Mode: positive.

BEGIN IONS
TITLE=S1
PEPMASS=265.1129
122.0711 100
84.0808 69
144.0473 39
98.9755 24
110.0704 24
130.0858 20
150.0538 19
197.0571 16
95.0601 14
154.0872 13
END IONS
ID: Best ion formula, uncertain: C12H17N4OS+. Estimated probability 0.58. Elutes at 15 s.
Assigned peaks: 144.0473 = C6H10NOS+; 122.0711 = C6H8N3+; 110.0704 = C5H8N3+; 95.0601 = C5H7N2+; 84.0808 = C5H10N+

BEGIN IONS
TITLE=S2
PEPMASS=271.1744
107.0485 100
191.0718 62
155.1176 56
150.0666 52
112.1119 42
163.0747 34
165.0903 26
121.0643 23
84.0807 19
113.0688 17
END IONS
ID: Small ions: 112.1119 C7H14N+, 84.0807 C5H10N+. Elutes at 173 s.

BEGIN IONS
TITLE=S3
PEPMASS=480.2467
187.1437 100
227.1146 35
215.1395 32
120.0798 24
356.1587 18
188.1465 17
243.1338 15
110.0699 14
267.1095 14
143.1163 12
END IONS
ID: Unknown. Elutes at 210 s.

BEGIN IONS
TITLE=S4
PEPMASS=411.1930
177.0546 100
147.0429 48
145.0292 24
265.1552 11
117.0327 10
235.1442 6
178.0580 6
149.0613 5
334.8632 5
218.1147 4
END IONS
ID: Likely COc1cc(C=CC(=O)NCCCCNC(=O)C=Cc2ccc(O)cc2)ccc1O (C23H26N2O5, [M+H]+). Estimated probability 0.78. Elutes at 241 s.
Assigned peaks: 265.1552 = C14H21N2O3+; 235.1442 = C13H19N2O2+ (piece *NCCCCNC(=O)C=Cc1ccc(O)cc1); 177.0546 = C10H9O3+ feruloyl acylium; 147.0429 = C9H7O2+ coumaroyl acylium; 145.0292 = C9H5O2+; 117.0327 = C8H5O+
Ranked candidates for C23H26N2O5 [M+H]+: 0.78 COc1cc(C=CC(=O)NCCCCNC(=O)C=Cc2ccc(O)cc2)ccc1O; 0.22 none of these

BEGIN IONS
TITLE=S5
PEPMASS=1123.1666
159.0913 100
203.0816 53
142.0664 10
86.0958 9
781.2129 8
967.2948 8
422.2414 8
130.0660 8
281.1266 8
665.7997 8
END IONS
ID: Small ions: 130.0660 C9H8N+, 86.0958 C5H12N+. Elutes at 255 s.

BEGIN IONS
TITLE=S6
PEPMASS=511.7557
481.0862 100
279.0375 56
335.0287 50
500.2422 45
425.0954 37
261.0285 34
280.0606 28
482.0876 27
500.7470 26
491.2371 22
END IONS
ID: Unknown. Elutes at 317 s.

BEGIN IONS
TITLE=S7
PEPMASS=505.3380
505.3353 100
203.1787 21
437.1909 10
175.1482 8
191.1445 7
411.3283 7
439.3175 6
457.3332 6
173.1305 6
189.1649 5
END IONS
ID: Losses from the precursor: CH4S to 457.3332. Elutes at 350 s.

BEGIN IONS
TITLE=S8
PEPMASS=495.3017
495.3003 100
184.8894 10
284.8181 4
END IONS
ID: Best ion formula, uncertain: C33H39N2O2+. A better scan would help confirm this. Elutes at 555 s.

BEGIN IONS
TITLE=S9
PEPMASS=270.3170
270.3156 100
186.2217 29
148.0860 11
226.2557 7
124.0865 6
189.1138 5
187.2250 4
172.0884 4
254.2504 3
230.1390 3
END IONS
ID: The ion is C18H40N+. Elutes at 731 s.

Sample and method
Sample origin: Mus musculus
Instrument: maXis
Preparation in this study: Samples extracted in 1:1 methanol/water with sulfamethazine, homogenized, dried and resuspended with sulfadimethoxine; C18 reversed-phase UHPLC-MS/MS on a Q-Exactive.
Time: day 1 of C21
Genotype: TH-Cre
Treatment: control virus (no DREADD) with C21
Material: feces
Tags: mouse, enteric nervous system
Accession: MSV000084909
